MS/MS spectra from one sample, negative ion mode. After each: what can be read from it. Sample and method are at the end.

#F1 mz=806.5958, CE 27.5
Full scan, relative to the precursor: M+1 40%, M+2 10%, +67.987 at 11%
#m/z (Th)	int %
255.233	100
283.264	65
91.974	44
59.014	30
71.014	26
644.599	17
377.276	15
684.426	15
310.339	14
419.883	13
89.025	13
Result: Small ions: 89.025 C3H5O3-, 71.014 C3H3O2-, 59.014 C2H3O2-. Formula: undetermined. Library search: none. Retention 13.4 min.

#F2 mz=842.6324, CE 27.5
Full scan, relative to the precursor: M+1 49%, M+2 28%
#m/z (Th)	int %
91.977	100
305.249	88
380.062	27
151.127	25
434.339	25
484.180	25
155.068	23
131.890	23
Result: Best ion formula, uncertain: C48H89ClNO8-. This ion alone may not settle the call. Much of the strong signal is not assigned to this ion. Retention 13.5 min.

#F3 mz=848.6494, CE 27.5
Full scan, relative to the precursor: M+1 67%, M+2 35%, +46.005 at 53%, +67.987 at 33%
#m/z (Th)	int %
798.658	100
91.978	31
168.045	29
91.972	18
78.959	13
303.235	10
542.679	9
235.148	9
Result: Best ion formula, uncertain: C47H93ClN2O6P-. The selected precursor is its M+1 isotope peak. Retention 14.8 min.

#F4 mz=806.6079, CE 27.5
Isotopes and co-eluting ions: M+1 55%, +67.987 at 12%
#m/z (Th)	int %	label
303.233	100	C20H31O2-
91.975	82
520.379	13	C27H55NO6P-
508.920	11
464.674	7
774.664	7
181.019	6
259.246	6	C19H31-
232.907	6
67.888	6
228.167	5
56.954	5
Result: C47H85NO7P-; most likely C47H86NO7P as [M-H]-. No structure assigned. Retention 14.9 min.

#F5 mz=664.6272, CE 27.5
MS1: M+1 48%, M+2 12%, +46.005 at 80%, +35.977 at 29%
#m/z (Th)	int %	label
408.385	100	C26H50NO2-
267.234	66	C17H31O2-
420.386	60	C27H50NO2-
365.343	50	C24H45O2-
664.627	33	precursor
364.360	21	C24H46NO-
390.375	20	C26H48NO-
406.369	17	C26H48NO2-
91.973	15
255.232	13	C16H31O2-
628.605	11	C42H78NO2- (loss of 2 H2O)
249.163	6
362.006	5
314.892	4
Result: Tentatively the lipid Cer 42:1;O3 (C42H83NO4, [M-H]-). Retention 15.7 min.

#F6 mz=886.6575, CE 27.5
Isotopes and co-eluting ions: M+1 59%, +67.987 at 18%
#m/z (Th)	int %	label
279.233	100	C18H31O2-
339.327	43	C22H43O2-
91.978	17
91.972	11
643.002	8
420.872	8
854.790	8
836.443	7
147.843	7
75.054	7
64.950	6
81.975	6
82.082	6
Result: C49H93NO10P-; most likely C48H92NO8P as [M+HCOO]-. No structure assigned. A better scan would help confirm this. Retention 15.7 min.

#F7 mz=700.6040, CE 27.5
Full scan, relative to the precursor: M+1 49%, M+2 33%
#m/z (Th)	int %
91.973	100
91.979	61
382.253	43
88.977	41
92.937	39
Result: Best ion formula, uncertain: C42H83ClNO4-. This ion alone may not settle the call. Much of the strong signal is not assigned to this ion. Retention 15.7 min.

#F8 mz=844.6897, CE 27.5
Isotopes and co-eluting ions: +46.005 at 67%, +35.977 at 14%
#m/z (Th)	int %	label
438.395	100	C27H52NO3-
89.025	87	C3H5O3-
59.014	52	C2H3O2-
91.977	50
101.026	49	C4H5O3-
71.014	41	C3H3O2-
119.036	33	C4H7O4-
113.026	31	C5H5O3-
279.234	13	C18H31O2-
383.354	12	C24H47O3-
337.348	11	C23H45O-
90.864	9
Result: C48H94NO10-; most likely C48H95NO10 as [M-H]-. No structure assigned. Retention 16.0 min.

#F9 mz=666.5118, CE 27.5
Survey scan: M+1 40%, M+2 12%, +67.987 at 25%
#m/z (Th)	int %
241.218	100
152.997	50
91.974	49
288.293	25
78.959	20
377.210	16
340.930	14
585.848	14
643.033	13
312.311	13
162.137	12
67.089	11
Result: Candidate ion formulas, none certain: C35H73NO8P- 0.40. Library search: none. Retention 16.1 min.

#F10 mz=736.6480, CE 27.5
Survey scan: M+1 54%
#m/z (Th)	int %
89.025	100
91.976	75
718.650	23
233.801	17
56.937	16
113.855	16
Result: Small ions: 89.025 C3H5O3-. Possible markers: 89.025 (lactate). Candidate ion formulas, none certain: C45H86NO6- 0.46. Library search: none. Retention 16.6 min.

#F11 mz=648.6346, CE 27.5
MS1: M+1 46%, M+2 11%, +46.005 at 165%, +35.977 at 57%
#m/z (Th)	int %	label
392.390	100	C26H50NO-
648.633	66	precursor
349.348	32	C24H45O-
91.974	32
237.222	23	C16H29O-
367.357	21	C24H47O2-
618.622	17	C41H80NO2- (loss of CH2O)
263.239	17	C18H31O-
559.378	16
366.376	16	C24H48NO-
408.386	16	C26H50NO2-
600.611	14	C41H78NO- (loss of CH4O2)
524.595	11
232.217	10
111.032	10
590.363	10
137.883	9
169.009	9
56.920	8
Result: Tentatively the lipid Cer 42:1;O2 (C42H83NO3, [M-H]-). Retention 17.7 min.

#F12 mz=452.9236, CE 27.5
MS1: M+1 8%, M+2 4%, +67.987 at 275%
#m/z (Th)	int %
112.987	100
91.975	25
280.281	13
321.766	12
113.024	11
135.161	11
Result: Likely inorganic or metal-containing ion. Retention 19.4 min.

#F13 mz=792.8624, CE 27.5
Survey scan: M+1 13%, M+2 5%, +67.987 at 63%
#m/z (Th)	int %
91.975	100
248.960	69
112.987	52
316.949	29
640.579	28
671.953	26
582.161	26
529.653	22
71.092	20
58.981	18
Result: Likely salt cluster ion: C12H12O24Na11-. Retention 19.5 min.

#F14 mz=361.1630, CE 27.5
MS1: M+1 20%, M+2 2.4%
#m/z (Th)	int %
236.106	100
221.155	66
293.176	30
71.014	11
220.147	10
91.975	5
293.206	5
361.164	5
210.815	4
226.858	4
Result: Small ions: 71.014 C3H3O2-. Candidate ion formulas, none certain: C20H25O6- 0.46. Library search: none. Retention 20.4 min.

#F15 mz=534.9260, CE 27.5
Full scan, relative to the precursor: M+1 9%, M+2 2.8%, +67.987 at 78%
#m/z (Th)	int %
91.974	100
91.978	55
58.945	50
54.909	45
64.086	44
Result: Likely inorganic or metal-containing ion. Retention 21.0 min.

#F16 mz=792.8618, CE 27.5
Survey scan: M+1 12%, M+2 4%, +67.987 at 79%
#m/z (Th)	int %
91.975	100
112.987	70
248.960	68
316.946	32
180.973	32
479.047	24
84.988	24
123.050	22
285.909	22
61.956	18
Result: Likely salt cluster ion: C12H12O24Na11-. Retention 25.7 min.

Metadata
Source: Mus musculus
Mass spectrometer: Thermo Q Exactive Orbitrap
Study design: Mice on different diets (control, high-fat diet, linoleic acid-enriched diet) were treated with dimethyl fumarate or vehicle in an EAE model of multiple sclerosis. Plasma lipidomics tests how diet changes the response to dimethyl fumarate.
Treatment: dimethyl fumarate
Medium: control diet
Material: blood plasma
This injection: sample source: Plasma; chromatography: Reversed phase; Thermo Acclaim C30 (150 x 2.1mm,3um)
Data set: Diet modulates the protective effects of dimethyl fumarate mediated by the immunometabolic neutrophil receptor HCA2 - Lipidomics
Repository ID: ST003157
